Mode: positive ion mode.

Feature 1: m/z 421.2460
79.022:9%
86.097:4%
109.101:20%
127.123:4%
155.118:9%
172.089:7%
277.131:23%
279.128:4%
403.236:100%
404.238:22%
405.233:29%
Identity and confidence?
Mass differences fit H2O to 403.236. Low-mass fragments fit 109.101 C8H13+. Retention time: 8.0 min.

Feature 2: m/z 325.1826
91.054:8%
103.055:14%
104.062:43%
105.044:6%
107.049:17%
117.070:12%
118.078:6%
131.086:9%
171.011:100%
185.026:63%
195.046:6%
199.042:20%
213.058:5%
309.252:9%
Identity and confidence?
Best ion formula, uncertain: C18H29O3S+. Retention time: 8.0 min.
Peaks:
  91.054 C7H7+
  103.055 C8H7+
  104.062 C8H8+•
  107.049 C7H7O+
  117.070 C9H9+
  131.086 C10H11+
  171.011 C7H7O3S+
  185.026 C8H9O3S+
  195.046 C10H11O2S+
  199.042 C9H11O3S+
  213.058 C10H13O3S+

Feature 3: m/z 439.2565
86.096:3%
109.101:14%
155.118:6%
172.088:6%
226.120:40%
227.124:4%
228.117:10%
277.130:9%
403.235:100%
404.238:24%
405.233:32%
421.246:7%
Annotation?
Mass differences fit 2 H2O to 403.235. Low-mass fragments fit 155.118 C8H15N2O+, 109.101 C8H13+. Retention time: 8.0 min.

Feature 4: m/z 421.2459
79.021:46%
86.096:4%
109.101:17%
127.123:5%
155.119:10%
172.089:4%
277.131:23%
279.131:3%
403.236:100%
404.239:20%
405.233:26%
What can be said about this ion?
Mass differences fit H2O to 403.236. Low-mass fragments fit 155.119 C8H15N2O+, 109.101 C8H13+. Retention time: 8.0 min.

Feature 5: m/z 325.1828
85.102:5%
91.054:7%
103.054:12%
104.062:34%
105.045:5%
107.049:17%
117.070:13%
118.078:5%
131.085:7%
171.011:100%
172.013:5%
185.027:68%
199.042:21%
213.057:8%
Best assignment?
Best ion formula, uncertain: C18H29O3S+. Retention time: 8.0 min.
Peaks:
  85.102 C6H13+
  91.054 C7H7+
  103.054 C8H7+
  104.062 C8H8+•
  107.049 C7H7O+
  117.070 C9H9+
  131.085 C10H11+
  171.011 C7H7O3S+
  185.027 C8H9O3S+
  199.042 C9H11O3S+

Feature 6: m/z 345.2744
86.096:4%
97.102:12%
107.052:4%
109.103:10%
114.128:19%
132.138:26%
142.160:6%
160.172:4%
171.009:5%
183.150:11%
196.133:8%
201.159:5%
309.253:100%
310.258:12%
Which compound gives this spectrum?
Best ion formula, uncertain: C18H37N2O4+. Retention time: 8.0 min.
Peaks:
  97.102 C7H13+
  114.128 C7H16N+
  132.138 C7H18NO+
  142.160 C9H20N+
  183.150 C10H19N2O+
  201.159 C10H21N2O2+
  309.253 C18H33N2O2+ (loss of 2 H2O)

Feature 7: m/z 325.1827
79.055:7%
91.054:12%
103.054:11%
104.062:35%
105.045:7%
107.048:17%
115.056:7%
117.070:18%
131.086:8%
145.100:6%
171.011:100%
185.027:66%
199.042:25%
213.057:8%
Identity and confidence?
Best ion formula, uncertain: C18H29O3S+. Retention time: 8.0 min.
Peaks:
  91.054 C7H7+
  103.054 C8H7+
  104.062 C8H8+•
  107.048 C7H7O+
  117.070 C9H9+
  131.086 C10H11+
  171.011 C7H7O3S+
  185.027 C8H9O3S+
  199.042 C9H11O3S+
  213.057 C10H13O3S+

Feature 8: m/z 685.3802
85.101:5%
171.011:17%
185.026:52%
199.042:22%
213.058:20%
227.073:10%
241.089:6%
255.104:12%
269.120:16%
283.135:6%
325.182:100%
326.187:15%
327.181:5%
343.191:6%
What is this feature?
Low-mass fragments fit 85.101 C6H13+. Candidate ion formulas, none certain: C32H61O13S+ (97% of fragment height). Retention time: 8.0 min.

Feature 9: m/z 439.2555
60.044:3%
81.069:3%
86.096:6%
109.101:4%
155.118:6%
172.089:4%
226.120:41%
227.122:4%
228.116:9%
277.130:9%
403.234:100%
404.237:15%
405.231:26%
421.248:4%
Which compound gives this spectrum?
Mass differences fit 2 H2O to 403.234. Low-mass fragments fit 155.118 C8H15N2O+, 86.096 C5H12N+. Retention time: 8.0 min.

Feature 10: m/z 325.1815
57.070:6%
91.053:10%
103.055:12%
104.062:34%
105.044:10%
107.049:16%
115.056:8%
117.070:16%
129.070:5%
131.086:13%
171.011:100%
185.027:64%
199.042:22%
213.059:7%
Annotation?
Best ion formula, uncertain: C18H29O3S+. Retention time: 8.0 min.
Peaks:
  57.070 C4H9+
  91.053 C7H7+
  103.055 C8H7+
  104.062 C8H8+•
  107.049 C7H7O+
  117.070 C9H9+
  129.070 C10H9+
  131.086 C10H11+
  171.011 C7H7O3S+
  185.027 C8H9O3S+
  199.042 C9H11O3S+

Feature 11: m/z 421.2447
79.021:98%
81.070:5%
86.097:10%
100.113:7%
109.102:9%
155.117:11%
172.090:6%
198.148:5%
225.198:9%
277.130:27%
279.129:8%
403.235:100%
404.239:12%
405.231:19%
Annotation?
Mass differences fit H2O to 403.235. Low-mass fragments fit 109.102 C8H13+, 100.113 C6H14N+, 86.097 C5H12N+. Retention time: 8.0 min.

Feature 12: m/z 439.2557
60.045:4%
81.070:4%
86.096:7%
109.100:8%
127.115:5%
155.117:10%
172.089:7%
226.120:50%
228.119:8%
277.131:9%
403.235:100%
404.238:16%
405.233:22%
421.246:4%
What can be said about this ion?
Mass differences fit 2 H2O to 403.235. Low-mass fragments fit 109.100 C8H13+, 86.096 C5H12N+. Retention time: 8.0 min.

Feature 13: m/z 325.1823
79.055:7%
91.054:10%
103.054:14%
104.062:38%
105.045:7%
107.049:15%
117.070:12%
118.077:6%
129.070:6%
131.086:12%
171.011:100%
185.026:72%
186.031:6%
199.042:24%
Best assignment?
Best ion formula, uncertain: C18H29O3S+. Retention time: 8.0 min.
Peaks:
  79.055 C6H7+
  91.054 C7H7+
  103.054 C8H7+
  104.062 C8H8+•
  107.049 C7H7O+
  117.070 C9H9+
  129.070 C10H9+
  131.086 C10H11+
  171.011 C7H7O3S+
  185.026 C8H9O3S+
  199.042 C9H11O3S+

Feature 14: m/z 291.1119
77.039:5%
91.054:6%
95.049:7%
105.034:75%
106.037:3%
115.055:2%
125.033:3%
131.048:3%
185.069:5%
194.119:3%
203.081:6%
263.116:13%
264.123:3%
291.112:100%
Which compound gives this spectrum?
Mass differences fit CO to 263.116. Low-mass fragments fit 95.049 C6H7O+, 91.054 C7H7+, 77.039 C6H5+. Candidate ion formulas, none certain: C10H19N4O4S+ (77% of fragment height). Retention time: 8.1 min.

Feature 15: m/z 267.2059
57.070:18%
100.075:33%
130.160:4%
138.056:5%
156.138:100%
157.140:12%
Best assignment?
Ion C15H27N2O2+, likely [M+H]+ of C15H26N2O2; structure open. Retention time: 8.1 min.
Peaks:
  57.070 C4H9+
  100.075 C5H10NO+
  130.160 C8H20N+
  138.056 C7H8NO2+
  156.138 C9H18NO+

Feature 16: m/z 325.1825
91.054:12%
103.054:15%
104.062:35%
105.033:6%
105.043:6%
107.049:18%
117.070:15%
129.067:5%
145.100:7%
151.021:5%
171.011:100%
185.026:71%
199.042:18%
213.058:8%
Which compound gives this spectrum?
Best ion formula, uncertain: C18H29O3S+. Retention time: 8.1 min.
Peaks:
  91.054 C7H7+
  103.054 C8H7+
  104.062 C8H8+•
  105.033 C7H5O+
  107.049 C7H7O+
  117.070 C9H9+
  145.100 C11H13+
  151.021 C8H7OS+
  171.011 C7H7O3S+
  185.026 C8H9O3S+
  199.042 C9H11O3S+
  213.058 C10H13O3S+

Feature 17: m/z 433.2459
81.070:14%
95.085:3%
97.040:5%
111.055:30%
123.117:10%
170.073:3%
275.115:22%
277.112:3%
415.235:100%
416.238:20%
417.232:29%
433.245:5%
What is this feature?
Mass differences fit H2O to 415.235. Low-mass fragments fit 123.117 C9H15+, 111.055 C5H7N2O+, 81.070 C6H9+. Candidate ion formulas, none certain: C22H38KN2O4+ (79% of fragment height). Retention time: 8.1 min.

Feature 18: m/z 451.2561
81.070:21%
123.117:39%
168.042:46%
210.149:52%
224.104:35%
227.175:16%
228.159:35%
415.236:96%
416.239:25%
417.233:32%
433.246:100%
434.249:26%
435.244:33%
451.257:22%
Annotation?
Mass differences fit H2O to 433.246, 2 H2O to 415.236. Low-mass fragments fit 123.117 C9H15+, 81.070 C6H9+. Retention time: 8.1 min.

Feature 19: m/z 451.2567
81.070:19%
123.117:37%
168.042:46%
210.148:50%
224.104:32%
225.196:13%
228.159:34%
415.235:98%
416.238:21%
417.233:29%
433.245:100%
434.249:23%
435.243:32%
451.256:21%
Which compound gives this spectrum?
Mass differences fit H2O to 433.245, 2 H2O to 415.235. Low-mass fragments fit 123.117 C9H15+, 81.070 C6H9+. Retention time: 8.1 min.

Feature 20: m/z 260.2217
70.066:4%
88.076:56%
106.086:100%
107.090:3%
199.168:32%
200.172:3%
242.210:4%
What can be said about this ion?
[M+H]+ of C14H29NO3, probably N,N-bis(2-hydroxyethyl)decanamide, CCCCCCCCCC(=O)N(CCO)CCO. Retention time: 8.1 min.
Possible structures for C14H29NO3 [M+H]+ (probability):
  77% N,N-bis(2-hydroxyethyl)decanamide, CCCCCCCCCC(=O)N(CCO)CCO
  23% none of these
Peaks:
  70.066 C4H8N+
  88.076 C4H10NO+
  106.086 C4H12NO2+
  199.168 C12H23O2+ (loss of C2H7NO)
  242.210 C14H28NO2+ (loss of H2O)

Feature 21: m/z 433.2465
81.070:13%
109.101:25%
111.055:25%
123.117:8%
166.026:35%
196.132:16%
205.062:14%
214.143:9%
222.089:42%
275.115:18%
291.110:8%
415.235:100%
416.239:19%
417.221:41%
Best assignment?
Mass differences fit H2O to 415.235. Low-mass fragments fit 123.117 C9H15+, 111.055 C5H7N2O+, 109.101 C8H13+, 81.070 C6H9+. Retention time: 8.1 min.

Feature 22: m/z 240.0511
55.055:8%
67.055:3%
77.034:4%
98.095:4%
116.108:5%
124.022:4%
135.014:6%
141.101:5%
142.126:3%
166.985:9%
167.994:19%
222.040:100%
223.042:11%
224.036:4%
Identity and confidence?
[M+H]+ of C11H13NOS2; best candidate, uncertain: 1-(1,3-benzothiazol-2-ylsulfanyl)-2-methylpropan-2-ol, CC(C)(O)CSc1nc2ccccc2s1. Class: Benzothiazoles. Retention time: 8.1 min.
Possible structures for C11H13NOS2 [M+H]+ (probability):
  61% 1-(1,3-benzothiazol-2-ylsulfanyl)-2-methylpropan-2-ol, CC(C)(O)CSc1nc2ccccc2s1
  39% none of these
Peaks:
  55.055 C4H7+
  124.022 C6H6NS+
  167.994 C7H6NS2+ (loss of C4H8O)
  222.040 C11H12NS2+ (loss of H2O)

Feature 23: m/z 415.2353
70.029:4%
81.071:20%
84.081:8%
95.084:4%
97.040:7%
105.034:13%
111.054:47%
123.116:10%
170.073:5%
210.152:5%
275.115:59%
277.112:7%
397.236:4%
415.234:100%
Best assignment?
Low-mass fragments fit 123.116 C9H15+, 97.040 C4H5N2O+, 84.081 C5H10N+, 81.071 C6H9+, 70.029 C3H4NO+. Retention time: 8.2 min.

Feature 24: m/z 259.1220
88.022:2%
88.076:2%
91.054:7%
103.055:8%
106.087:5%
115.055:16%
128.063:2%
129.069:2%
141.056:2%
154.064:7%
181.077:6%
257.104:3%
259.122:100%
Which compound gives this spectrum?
Ion C18H15N2+, likely [M+H]+ of C18H14N2; structure open. Retention time: 8.2 min.
Peaks:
  91.054 C7H7+
  103.055 C8H7+
  115.055 C9H7+
  129.069 C10H9+
  181.077 C12H9N2+ (loss of C6H6)
  259.122 C18H15N2+ precursor

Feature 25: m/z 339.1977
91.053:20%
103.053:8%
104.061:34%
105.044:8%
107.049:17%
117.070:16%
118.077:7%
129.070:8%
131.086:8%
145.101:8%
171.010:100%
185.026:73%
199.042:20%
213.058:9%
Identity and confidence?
Candidate ion formulas, none certain: C19H31O3S+ (93% of fragment height). If C19H31O3S+: fragments: 213.058 C10H13O3S+, 199.042 C9H11O3S+, 185.026 C8H9O3S+, 171.010 C7H7O3S+, 145.101 C11H13+, 131.086 C10H11+, 129.070 C10H9+, 117.070 C9H9+, 107.049 C7H7O+, 103.053 C8H7+, 91.053 C7H7+. Retention time: 8.3 min.

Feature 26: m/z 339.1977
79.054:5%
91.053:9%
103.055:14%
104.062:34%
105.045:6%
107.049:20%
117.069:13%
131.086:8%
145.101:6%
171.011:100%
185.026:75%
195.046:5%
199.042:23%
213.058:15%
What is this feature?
Low-mass fragments fit 145.101 C11H13+, 131.086 C10H11+, 105.045 C6H5N2+, 103.055 C8H7+, 91.053 C7H7+. Candidate ion formulas, none certain: C19H31O3S+ (86% of fragment height). Retention time: 8.3 min.

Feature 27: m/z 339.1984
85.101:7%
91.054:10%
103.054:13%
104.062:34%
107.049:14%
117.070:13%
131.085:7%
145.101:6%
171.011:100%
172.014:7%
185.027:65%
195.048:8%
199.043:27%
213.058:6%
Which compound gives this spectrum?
Low-mass fragments fit 145.101 C11H13+, 131.085 C10H11+, 117.070 C9H9+, 107.049 C7H7O+, 103.054 C8H7+, 91.054 C7H7+, 85.101 C6H13+. Candidate ion formulas, none certain: C19H31O3S+ (88% of fragment height). Retention time: 8.4 min.

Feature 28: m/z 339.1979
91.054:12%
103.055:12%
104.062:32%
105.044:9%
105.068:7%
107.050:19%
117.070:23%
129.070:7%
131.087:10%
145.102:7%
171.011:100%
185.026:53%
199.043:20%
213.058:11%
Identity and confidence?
Low-mass fragments fit 145.102 C11H13+, 129.070 C10H9+, 117.070 C9H9+, 107.050 C7H7O+, 105.044 C6H5N2+, 91.054 C7H7+. Candidate ion formulas, none certain: C19H31O3S+ (80% of fragment height). Retention time: 8.4 min.

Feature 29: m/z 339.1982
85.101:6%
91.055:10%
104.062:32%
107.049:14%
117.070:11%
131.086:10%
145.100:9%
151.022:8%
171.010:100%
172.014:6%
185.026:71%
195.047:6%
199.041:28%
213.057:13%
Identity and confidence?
Candidate ion formulas, none certain: C19H31O3S+ (87% of fragment height). If C19H31O3S+: assigned ions: 213.057 C10H13O3S+, 199.041 C9H11O3S+, 195.047 C10H11O2S+, 185.026 C8H9O3S+, 171.010 C7H7O3S+, 151.022 C8H7OS+, 145.100 C11H13+, 131.086 C10H11+, 117.070 C9H9+, 107.049 C7H7O+, 91.055 C7H7+, 85.101 C6H13+. Retention time: 8.4 min.

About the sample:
Sample origin: Streptomyces sp. BRA-346
Acquired on: ESI-qQTOF Impact II
Study design: Streptomyces sp. BRA-346 was cultured in A1 medium with or without chemical elicitors to induce epoxyketone peptide production. Crude ethyl acetate extracts and 50% methanol C8 fractions were compared by UPLC-MS/MS and molecular networking.
Sample: treatment: sodium butyrate; dose: 50 uM; medium: A1 medium
Project: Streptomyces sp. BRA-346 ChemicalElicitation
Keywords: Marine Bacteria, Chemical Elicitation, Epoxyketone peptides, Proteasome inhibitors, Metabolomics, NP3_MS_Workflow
